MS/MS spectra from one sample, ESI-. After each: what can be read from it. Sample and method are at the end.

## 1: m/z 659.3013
strong (>30%): 659.2999 [C26H43N8O12- (precursor)]
medium (5-30%): 426.1984 615.2735 [C24H39N8O11- (C2H4O lost)] 641.2891 [C26H41N8O11- (H2O lost)]
weak (<5%): 315.1672 597.2638 [C24H37N8O10- (C2H6O2 lost)] 616.2768 642.2782
Ion C26H43N8O12-, likely [M-H]- of C26H44N8O12; structure open. A better scan would help confirm this. Collision energy 20.

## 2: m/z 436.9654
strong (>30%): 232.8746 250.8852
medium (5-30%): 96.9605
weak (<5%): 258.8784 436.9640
Reads as inorganic or metal-containing ion. Collision energy 25.

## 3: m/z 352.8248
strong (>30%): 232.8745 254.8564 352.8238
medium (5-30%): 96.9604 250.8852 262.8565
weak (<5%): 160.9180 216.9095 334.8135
Reads as inorganic or metal-containing ion. Collision energy 20.

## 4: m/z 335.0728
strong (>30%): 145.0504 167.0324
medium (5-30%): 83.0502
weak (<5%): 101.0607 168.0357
The ion at 167.0324 would be the monomer if this is a proton-bound dimer. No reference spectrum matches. Formula: undetermined. By mass alone: 145.0504 C6H9O4-, 83.0502 C5H7O-. Collision energy 30.

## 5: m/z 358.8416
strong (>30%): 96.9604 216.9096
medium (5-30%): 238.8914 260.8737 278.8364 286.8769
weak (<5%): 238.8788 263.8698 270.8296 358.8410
Reads as inorganic or metal-containing ion. Collision energy 25.

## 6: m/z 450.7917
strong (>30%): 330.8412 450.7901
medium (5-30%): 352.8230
Reads as inorganic or metal-containing ion. Collision energy 10.

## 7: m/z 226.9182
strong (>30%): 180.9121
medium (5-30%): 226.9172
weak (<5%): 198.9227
Reads as inorganic or metal-containing ion. Collision energy 10.

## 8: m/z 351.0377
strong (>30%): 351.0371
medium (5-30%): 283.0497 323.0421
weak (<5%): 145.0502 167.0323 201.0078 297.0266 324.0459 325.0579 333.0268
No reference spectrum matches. Formula: undetermined. Mass differences fit H2O to 333.0268, CO to 323.0421. Collision energy 30.

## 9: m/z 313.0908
strong (>30%): 101.0605 141.0530 167.0322
medium (5-30%): 83.0500 99.0448 145.0503 201.0079
weak (<5%): 139.0371 154.9796 162.8929 168.0355
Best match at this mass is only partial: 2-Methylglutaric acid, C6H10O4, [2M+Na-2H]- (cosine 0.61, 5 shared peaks). Formula: undetermined. Mass differences fit C6H10O4 to 167.0322. By mass alone: 101.0605 C5H9O2-, 99.0448 C5H7O2-, 83.0500 C5H7O-. Collision energy 50.

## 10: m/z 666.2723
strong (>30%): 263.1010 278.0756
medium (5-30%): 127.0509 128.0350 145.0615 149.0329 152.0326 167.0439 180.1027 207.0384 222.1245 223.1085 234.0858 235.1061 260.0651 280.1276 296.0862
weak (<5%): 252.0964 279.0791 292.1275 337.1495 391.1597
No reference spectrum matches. Formula: undetermined. By mass alone: 145.0615 C5H9N2O3-, 128.0350 C5H6NO3-, 127.0509 C5H7N2O2-. Collision energy 50.

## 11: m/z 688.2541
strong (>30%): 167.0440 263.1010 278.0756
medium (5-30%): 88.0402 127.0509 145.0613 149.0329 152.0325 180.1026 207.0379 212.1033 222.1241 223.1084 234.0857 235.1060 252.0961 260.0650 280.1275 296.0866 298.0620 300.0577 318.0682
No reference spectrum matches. Formula: undetermined. By mass alone: 145.0613 C5H9N2O3-, 127.0509 C5H7N2O2-, 88.0402 C3H6NO2-. Collision energy 50.

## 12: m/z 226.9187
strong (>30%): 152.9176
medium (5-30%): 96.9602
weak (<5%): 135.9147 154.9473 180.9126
Reads as inorganic or metal-containing ion. Collision energy 50.

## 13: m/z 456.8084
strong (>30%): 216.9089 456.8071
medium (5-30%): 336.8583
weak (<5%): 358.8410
Reads as inorganic or metal-containing ion. Collision energy 10.

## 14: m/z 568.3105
strong (>30%): 266.1618 [C12H20N5O2-] 494.2727 [C22H36N7O6- (C3H6O2 lost)] 524.2833 [C23H38N7O7- (C2H4O lost)]
medium (5-30%): 125.0350 [C5H5N2O2-] 153.0775 187.1082 [C8H15N2O3-] 205.1454 [C11H17N4-] 249.1356 [C12H17N4O2-] 256.1302 267.1456 267.1641 274.1403 [C11H20N3O5-] 283.2642 [C18H35O2-] 323.1830 363.1784 [C16H23N6O4-] 495.2759 506.2732 [C23H36N7O6- (C2H6O2 lost)] 525.2860 538.2984 [C24H40N7O7- (CH2O lost)] 568.3094 [C25H42N7O8- (precursor)]
weak (<5%): 284.1237
Ion formula probably C25H42N7O8-. Collision energy 30.

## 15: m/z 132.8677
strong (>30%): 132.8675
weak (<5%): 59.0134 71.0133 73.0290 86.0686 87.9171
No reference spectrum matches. Formula: undetermined. Collision energy 20.

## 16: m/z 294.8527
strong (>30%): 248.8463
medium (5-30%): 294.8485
Reads as inorganic or metal-containing ion. Collision energy 10.

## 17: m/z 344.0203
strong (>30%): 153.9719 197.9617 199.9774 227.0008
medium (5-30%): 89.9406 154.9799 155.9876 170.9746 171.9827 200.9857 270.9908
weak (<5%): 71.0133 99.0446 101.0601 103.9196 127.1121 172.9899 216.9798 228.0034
Reads as inorganic or metal-containing ion. Collision energy 50.

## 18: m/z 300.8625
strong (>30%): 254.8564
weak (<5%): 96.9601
Reads as inorganic or metal-containing ion. Collision energy 20.

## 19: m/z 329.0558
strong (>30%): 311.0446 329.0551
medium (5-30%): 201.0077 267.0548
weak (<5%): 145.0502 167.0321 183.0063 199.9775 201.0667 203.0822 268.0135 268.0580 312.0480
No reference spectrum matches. Tentative formulas, best first: C11H13N4O6S-, score 0.52. Top candidate: [M-H]- of C11H14N4O6S. Under C11H13N4O6S-: peaks explained: 311.0446 C11H11N4O5S-, 267.0548 C10H11N4O3S-, 201.0077 C5H5N4O3S-, 145.0502 C6H9O4-. Mass differences fit H2O to 311.0446. Collision energy 25.

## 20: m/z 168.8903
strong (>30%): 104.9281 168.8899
Reads as inorganic or metal-containing ion. Collision energy 30.

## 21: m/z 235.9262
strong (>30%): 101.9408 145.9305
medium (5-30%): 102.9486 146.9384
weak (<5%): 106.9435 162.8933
Reads as inorganic or metal-containing ion. Collision energy 25.

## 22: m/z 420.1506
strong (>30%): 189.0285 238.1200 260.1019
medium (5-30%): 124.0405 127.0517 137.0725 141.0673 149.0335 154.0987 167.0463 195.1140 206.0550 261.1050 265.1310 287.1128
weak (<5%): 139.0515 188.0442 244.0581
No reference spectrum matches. Formula: undetermined. By mass alone: 141.0673 C6H9N2O2-, 127.0517 C5H7N2O2-, 124.0405 C6H6NO2-. Collision energy 50.

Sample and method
Study organism: Homo sapiens
Project: Recurrent unidentified spectra of human plasma (consensus spectra)
